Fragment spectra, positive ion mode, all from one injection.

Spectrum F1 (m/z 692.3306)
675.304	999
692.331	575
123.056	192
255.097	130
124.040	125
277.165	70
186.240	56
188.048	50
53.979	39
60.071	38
Losses from the precursor: NH3 to 675.304. Small ions: 124.040 C6H6NO2+, 123.056 C6H7N2O+. Candidate ion formulas, none certain: C39H47N3NaO7+, score 0.49; C41H46N3O7+, score 0.22; C39H45F3N3O5+, score 0.09. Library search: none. RT = 1.9 min

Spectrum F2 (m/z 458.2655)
458.265	999 (precursor)
222.113	292 (C12H16NO3+)
206.118	182 (C12H16NO2+)
220.133	28 (C13H18NO2+)
326.040	26
441.241	23 (C25H33N2O5+)
236.128	23 (C13H18NO3+)
319.280	20
378.741	19
277.184	19
342.254	17 (C21H32N3O+)
376.065	17
196.190	16
86.062	16
199.168	16
85.944	16
C25H36N3O5+; most likely C25H35N3O5 as [M+H]+. No structure assigned. Likely class: Phenols. Estimated probability 0.83. RT = 3.8 min.
Chance of each structure for C25H35N3O5 [M+H]+: O=C(CCc1ccc(O)c(O)c1)NCCCCNCCCNC(=O)CCc1ccc(O)cc1 (in silico) 0.07 | O=C(CCc1ccc(O)c(O)c1)NCCCCNCCCNC(=O)CCc1cccc(O)c1 (in silico) 0.03 | O=C(CCc1ccc(O)cc1)NCCCCNCCCNC(=O)CCc1ccc(O)c(O)c1 (in silico) 0.03 | other 0.87

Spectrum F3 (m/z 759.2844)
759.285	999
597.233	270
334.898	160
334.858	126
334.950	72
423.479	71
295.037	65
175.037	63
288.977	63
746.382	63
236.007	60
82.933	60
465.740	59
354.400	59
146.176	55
Tentative composition C36H48NaO16+. RT = 4.1 min

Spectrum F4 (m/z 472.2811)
472.281	999 (precursor)
206.118	322 (C12H16NO2+)
236.128	101 (C13H18NO3+)
165.091	75 (C10H13O2+)
397.145	56
334.824	39
240.107	32
454.268	29 (C26H36N3O4+)
343.133	28
268.099	26
334.858	26
250.143	23 (C14H20NO3+)
73.941	19
137.096	18 (C9H13O+)
238.136	18
254.974	17
356.272	16
71.889	14
71.963	14
Tentative composition C26H38N3O5+. This ion alone may not settle the call. Estimated probability 0.64. RT = 4.1 min

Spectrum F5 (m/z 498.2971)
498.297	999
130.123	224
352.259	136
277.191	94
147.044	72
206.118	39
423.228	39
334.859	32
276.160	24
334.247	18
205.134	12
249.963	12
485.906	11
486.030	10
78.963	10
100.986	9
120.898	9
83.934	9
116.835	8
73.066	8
Small ions: 130.123 C7H16NO+. Candidate ion formulas, none certain: C28H40N3O5+, score 0.13. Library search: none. RT = 4.1 min

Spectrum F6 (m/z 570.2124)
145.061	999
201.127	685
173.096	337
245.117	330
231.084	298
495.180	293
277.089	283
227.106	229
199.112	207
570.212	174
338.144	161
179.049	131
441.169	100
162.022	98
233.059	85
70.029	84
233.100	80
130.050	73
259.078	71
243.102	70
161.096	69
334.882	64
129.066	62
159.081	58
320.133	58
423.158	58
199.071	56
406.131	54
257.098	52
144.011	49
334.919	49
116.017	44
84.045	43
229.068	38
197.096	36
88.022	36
Losses from the precursor: C2H5NO2 to 495.180. Small ions: 145.061 C5H9N2O3+, 130.050 C5H8NO3+, 129.066 C5H9N2O2+, 70.029 C3H4NO+. No confident formula. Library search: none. RT = 4.2 min

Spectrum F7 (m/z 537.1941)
537.196	999 (precursor)
493.204	695 (C23H34NaO10+)
451.194	173 (C21H32NaO9+)
245.063	91 (C8H14NaO7+)
501.122	80
483.117	76
300.062	63
299.062	58 (C9H15O11+)
289.053	57 (C9H14NaO9+)
410.097	53
474.292	46
137.060	46 (C8H9O2+)
119.938	41
64.064	38
118.943	37
66.042	36
52.044	34
Tentative composition C24H34NaO12+. Estimated probability 0.81. RT = 4.3 min

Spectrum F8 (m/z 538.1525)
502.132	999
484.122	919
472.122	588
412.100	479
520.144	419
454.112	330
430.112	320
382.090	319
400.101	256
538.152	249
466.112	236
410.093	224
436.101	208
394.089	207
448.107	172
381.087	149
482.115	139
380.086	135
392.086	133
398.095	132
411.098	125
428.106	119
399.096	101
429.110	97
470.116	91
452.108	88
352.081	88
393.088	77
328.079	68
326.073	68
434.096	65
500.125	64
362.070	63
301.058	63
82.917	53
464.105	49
Losses from the precursor: H2O to 520.144, 2 H2O to 502.132, 3 H2O to 484.122. Candidate ion formulas, none certain: C22H29NNaO13+, score 0.73. If right, neutral C22H29NO13, [M+Na]+. If C22H29NNaO13+: main product ions: 520.144 C22H27NNaO12+, 398.095 C13H20NO13+, 352.081 C19H14NO6+, 328.079 C15H15NNaO6+, 326.073 C10H16NO11+. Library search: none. RT = 4.4 min

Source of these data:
Sample origin: Chrysanthemum
MS platform: Orbitrap Fusion
Study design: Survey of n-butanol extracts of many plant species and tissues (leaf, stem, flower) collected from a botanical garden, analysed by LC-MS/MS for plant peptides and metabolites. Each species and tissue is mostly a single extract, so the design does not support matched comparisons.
Setting: botanical garden, adult live plants
Material: stem
Data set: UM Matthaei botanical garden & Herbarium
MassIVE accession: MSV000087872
